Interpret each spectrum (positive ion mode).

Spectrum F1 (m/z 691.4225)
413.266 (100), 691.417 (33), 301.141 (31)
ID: Best ion formula, uncertain: C40H60NaO8+. A better scan would help confirm this. Retention 8.2 min.
Peak formulas, by exact mass: 301.141 C16H22NaO4+; 691.417 C40H60NaO8+ (precursor)

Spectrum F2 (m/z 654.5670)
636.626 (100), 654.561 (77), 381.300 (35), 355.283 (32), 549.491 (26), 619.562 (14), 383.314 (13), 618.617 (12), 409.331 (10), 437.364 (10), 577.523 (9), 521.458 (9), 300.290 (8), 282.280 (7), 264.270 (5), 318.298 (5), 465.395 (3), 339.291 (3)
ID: Best ion formula, uncertain: C39H76NO6+. Retention 8.4 min.

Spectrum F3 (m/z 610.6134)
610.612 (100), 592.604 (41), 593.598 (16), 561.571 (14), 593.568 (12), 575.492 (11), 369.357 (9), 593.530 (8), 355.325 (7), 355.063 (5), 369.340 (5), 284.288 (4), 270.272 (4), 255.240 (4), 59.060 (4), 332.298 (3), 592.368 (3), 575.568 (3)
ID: Likely formula C39H79NO3 ([M+H]+, ion C39H80NO3+). Retention 8.4 min.

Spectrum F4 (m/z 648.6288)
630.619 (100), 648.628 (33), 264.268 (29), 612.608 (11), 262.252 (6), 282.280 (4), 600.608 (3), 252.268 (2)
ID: A weak lead: Cer 42:2;O2, C42H81NO3, [M+H]+. Retention 8.5 min.
Peak formulas, by exact mass: 262.252 C18H32N+; 264.268 C18H34N+; 282.280 C18H36NO+; 612.608 C42H78NO+ (2 H2O lost); 630.619 C42H80NO2+ (H2O lost); 648.628 C42H82NO3+ (precursor)

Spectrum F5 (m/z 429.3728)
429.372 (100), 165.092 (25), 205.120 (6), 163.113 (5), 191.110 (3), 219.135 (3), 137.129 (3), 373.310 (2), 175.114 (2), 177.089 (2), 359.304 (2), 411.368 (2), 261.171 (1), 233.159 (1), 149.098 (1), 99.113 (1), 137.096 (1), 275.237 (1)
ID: Best ion formula, uncertain: C29H49O2+. This spectrum alone may not be enough to confirm it. Retention 8.5 min.
Possible structures for C29H48O2 [M+H]+ (probability): CCC(CCC(C)C1CCC2C3C(=O)C=C4CC(O)CCC4(C)C3CCC12C)C(C)C, p=0.19; Stigmastane-3,6-dione, CCC(CCC(C)C1CCC2C3CC(=O)C4CC(=O)CCC4(C)C3CCC12C)C(C)C, p=0.03; CCC(CCC(C)C1CCC2C3C(C=O)=C4CC(O)CCC4(C)C3CCC12C)C(C)C, p=0.03; something else, p=0.75
Peak formulas, by exact mass: 165.092 C10H13O2+; 373.310 C25H41O2+ (C4H8 lost); 429.372 C29H49O2+ (precursor)

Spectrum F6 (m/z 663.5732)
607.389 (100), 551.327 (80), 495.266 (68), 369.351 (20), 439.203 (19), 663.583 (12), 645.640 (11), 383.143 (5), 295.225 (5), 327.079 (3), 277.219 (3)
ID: The ion is C45H75O3+. A better scan would help confirm this. Much of the strong signal is not assigned to this ion. Retention 8.5 min.

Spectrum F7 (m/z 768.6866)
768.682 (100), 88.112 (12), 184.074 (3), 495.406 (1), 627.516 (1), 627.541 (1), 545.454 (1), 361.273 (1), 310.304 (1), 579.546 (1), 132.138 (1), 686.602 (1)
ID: Low-mass fragments fit 132.138 C7H18NO+, 88.112 C5H14N+. Retention 8.7 min.

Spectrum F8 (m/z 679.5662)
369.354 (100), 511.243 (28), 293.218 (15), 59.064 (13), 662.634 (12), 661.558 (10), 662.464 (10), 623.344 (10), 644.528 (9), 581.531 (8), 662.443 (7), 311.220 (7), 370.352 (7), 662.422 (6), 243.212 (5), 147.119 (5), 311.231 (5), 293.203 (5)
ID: Best ion formula, uncertain: C45H75O4+. Retention 8.8 min.

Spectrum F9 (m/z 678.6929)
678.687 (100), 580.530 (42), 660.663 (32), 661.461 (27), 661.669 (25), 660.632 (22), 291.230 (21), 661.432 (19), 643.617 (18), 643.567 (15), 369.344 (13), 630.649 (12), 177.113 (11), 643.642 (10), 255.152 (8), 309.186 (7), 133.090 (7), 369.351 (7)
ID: Not annotated. Retention 8.8 min.

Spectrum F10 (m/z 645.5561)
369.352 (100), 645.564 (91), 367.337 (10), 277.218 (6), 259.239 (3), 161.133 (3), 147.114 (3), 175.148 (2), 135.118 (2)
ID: A weak lead: CE 18:4, C45H72O2, [M+H]+. Retention 9.0 min.
Peak formulas, by exact mass: 277.218 C18H29O2+; 367.337 C27H43+; 369.352 C27H45+; 645.564 C45H73O2+ (precursor)

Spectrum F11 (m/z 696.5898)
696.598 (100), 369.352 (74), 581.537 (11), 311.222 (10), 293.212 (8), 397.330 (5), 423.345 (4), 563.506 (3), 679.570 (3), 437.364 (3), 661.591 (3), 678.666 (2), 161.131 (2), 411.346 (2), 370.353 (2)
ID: Formula candidates: C45H78NO4+ 0.22. Retention 9.0 min.

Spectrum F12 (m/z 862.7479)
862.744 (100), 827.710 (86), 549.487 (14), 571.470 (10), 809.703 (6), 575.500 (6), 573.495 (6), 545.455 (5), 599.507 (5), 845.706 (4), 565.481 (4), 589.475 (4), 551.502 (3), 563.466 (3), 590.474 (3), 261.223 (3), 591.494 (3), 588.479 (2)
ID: Likely formula C53H96O7 ([M+NH4]+, ion C53H100NO7+). Retention 9.0 min.
Peak formulas, by exact mass: 545.455 C35H61O4+; 549.487 C35H65O4+; 565.481 C35H65O5+; 575.500 C37H67O4+; 809.703 C53H93O5+ (2 H2O + NH3 lost); 827.710 C53H95O6+ (H2O + NH3 lost); 862.744 C53H100NO7+ (precursor)

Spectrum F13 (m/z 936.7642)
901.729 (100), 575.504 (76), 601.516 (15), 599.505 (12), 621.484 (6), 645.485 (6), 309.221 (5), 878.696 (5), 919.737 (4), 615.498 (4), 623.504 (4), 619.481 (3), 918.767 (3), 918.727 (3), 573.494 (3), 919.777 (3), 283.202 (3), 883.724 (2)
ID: Best ion formula, uncertain: C59H102NO7+. Retention 9.0 min.
Peak formulas, by exact mass: 309.221 C22H29O+; 575.504 C37H67O4+; 601.516 C39H69O4+; 615.498 C39H67O5+; 621.484 C41H65O4+; 901.729 C59H97O6+ (H2O + NH3 lost); 919.737 C59H99O7+ (NH3 lost)

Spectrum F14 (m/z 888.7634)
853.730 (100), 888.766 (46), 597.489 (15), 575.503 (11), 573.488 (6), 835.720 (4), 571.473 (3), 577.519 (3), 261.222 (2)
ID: Likely formula C55H98O7 ([M+NH4]+, ion C55H102NO7+). Class: Glycerolipids. Retention 9.1 min.
Peak formulas, by exact mass: 573.488 C37H65O4+; 575.503 C37H67O4+; 835.720 C55H95O5+ (2 H2O + NH3 lost); 853.730 C55H97O6+ (H2O + NH3 lost); 888.766 C55H102NO7+ (precursor)

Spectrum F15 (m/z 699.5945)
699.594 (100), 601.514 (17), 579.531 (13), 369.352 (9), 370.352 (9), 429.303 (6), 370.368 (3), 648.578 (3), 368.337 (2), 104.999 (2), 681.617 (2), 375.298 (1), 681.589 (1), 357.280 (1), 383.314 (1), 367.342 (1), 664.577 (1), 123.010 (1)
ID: Likely inorganic or metal-containing ion. Retention 9.1 min.

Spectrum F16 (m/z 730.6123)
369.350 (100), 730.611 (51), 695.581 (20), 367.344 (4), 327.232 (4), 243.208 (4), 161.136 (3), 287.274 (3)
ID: Likely the lipid CE 22:6;O (C49H76O3, [M+NH4]+). Retention 9.1 min.
Peak formulas, by exact mass: 327.232 C22H31O2+; 369.350 C27H45+; 730.611 C49H80NO3+ (precursor)

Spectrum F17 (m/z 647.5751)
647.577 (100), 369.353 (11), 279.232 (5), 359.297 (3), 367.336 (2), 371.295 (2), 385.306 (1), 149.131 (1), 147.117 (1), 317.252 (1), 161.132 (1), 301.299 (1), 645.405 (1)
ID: A weak lead: CE 18:3, C45H74O2, [M+H]+. Retention 9.2 min.
Peak formulas, by exact mass: 147.117 C11H15+; 149.131 C11H17+; 161.132 C12H17+; 279.232 C18H31O2+; 367.336 C27H43+; 369.353 C27H45+; 371.295 C25H39O2+; 647.577 C45H75O2+ (precursor)

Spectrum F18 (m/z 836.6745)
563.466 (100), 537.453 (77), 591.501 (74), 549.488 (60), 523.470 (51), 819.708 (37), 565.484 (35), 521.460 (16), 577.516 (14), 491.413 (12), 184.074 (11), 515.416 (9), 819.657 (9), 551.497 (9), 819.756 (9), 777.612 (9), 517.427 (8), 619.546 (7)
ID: Best ion formula, uncertain: C53H90NO6+. Class: Glycerolipids. Retention 9.2 min.
Peak formulas, by exact mass: 184.074 C9H12O4+•; 491.413 C34H53NO+•; 521.460 C36H59NO+•; 523.470 C33H63O4+; 549.488 C35H65O4+; 563.466 C35H63O5+; 565.484 C35H65O5+; 577.516 C37H69O4+; 619.546 C43H71O2+

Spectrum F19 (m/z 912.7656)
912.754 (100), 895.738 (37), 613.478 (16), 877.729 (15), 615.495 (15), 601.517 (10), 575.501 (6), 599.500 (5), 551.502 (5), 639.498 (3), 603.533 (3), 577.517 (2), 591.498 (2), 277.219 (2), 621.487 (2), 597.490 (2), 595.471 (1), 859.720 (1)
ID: Best ion formula, uncertain: C57H102NO7+. Retention 9.3 min.
Peak formulas, by exact mass: 551.502 C35H67O4+; 575.501 C37H67O4+; 577.517 C37H69O4+; 591.498 C37H67O5+; 597.490 C39H65O4+; 599.500 C39H67O4+; 601.517 C39H69O4+; 603.533 C39H71O4+; 615.495 C39H67O5+; 639.498 C41H67O5+; 877.729 C57H97O6+ (H2O + NH3 lost); 895.738 C57H99O7+ (NH3 lost); 912.754 C57H102NO7+ (precursor)

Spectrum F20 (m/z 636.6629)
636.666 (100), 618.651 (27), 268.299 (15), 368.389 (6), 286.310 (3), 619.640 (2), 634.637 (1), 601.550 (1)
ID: Tentatively N-[(2S,3R)-3-hydroxyoctadecan-2-yl]tetracosanamide, CCCCCCCCCCCCCCCCCCCCCCCC(=O)NC(C)C(O)CCCCCCCCCCCCCCC or a related isomer (C42H85NO2, [M+H]+). Retention 9.3 min.
Possible structures for C42H85NO2 [M+H]+ (probability): N-[(2S,3R)-3-hydroxyoctadecan-2-yl]tetracosanamide, CCCCCCCCCCCCCCCCCCCCCCCC(=O)NC(C)C(O)CCCCCCCCCCCCCCC, p=0.53; N-(1-hydroxyoctadecan-2-yl)tetracosanamide, CCCCCCCCCCCCCCCCCCCCCCCC(=O)NC(CO)CCCCCCCCCCCCCCCC, p=0.05; something else, p=0.42
Peak formulas, by exact mass: 268.299 C18H38N+; 286.310 C18H40NO+; 368.389 C24H50NO+; 618.651 C42H84NO+ (H2O lost); 619.640 C42H83O2+ (NH3 lost); 636.666 C42H86NO2+ (precursor)

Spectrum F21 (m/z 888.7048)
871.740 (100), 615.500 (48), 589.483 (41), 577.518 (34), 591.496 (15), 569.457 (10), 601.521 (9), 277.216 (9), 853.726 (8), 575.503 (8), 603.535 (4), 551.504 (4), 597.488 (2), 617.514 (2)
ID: The ion is C57H94NO6+. Retention 9.4 min.
Peak formulas, by exact mass: 277.216 C18H29O2+; 569.457 C37H61O4+; 575.503 C37H67O4+; 577.518 C37H69O4+; 589.483 C37H65O5+; 591.496 C37H67O5+; 603.535 C39H71O4+; 615.500 C39H67O5+

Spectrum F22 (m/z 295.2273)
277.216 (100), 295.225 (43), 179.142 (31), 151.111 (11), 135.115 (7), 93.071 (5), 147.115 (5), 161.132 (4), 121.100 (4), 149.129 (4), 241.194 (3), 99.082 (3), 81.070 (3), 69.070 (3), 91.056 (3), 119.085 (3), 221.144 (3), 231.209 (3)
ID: Likely formula C18H30O3 ([M+H]+, ion C18H31O3+). Retention 9.4 min.
Peak formulas, by exact mass: 93.071 C7H9+; 151.111 C10H15O+; 161.132 C12H17+; 277.216 C18H29O2+ (H2O lost); 295.225 C18H31O3+ (precursor)

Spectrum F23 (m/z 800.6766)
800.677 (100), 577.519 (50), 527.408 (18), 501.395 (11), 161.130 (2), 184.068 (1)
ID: Best ion formula, uncertain: C48H91NNaO6+. Another ion of the same compound would help confirm this. Retention 9.6 min.
Peak formulas, by exact mass: 527.408 C32H56NaO4+; 800.677 C48H91NNaO6+ (precursor)

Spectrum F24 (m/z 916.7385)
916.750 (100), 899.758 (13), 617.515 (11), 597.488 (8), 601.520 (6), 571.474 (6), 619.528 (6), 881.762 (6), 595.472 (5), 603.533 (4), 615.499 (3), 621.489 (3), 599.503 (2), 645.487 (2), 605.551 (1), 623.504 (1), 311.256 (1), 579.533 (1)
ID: The ion is C59H98NO6+. Class: Glycerolipids. Retention 9.6 min.
Peak formulas, by exact mass: 311.256 C19H35O3+; 579.533 C37H71O4+; 595.472 C39H63O4+; 597.488 C39H65O4+; 599.503 C39H67O4+; 601.520 C39H69O4+; 603.533 C39H71O4+; 605.551 C39H73O4+; 615.499 C39H67O5+; 617.515 C39H69O5+; 619.528 C39H71O5+; 621.489 C41H65O4+; 623.504 C41H67O4+; 645.487 C43H65O4+

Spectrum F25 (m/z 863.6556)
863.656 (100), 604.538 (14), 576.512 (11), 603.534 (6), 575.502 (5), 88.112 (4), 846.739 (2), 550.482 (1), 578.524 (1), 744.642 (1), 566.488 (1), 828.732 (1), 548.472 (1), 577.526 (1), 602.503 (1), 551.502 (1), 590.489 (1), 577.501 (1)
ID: Best ion formula, uncertain: C53H92KO6+. Retention 9.8 min.
Peak formulas, by exact mass: 551.502 C35H67O4+; 575.502 C37H67O4+; 576.512 C37H68O4+•; 603.534 C39H71O4+; 604.538 C41H73K+•; 863.656 C53H92KO6+ (precursor)

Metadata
Study design: Tibialis anterior muscle from wild type mice and mdx/mTR mice, a model of muscular dystrophy, was profiled by metabolomics and shotgun lipidomics. The two genotype groups (6 mice each) are compared.
Method: positive mode
Run type: pooled QC
Study: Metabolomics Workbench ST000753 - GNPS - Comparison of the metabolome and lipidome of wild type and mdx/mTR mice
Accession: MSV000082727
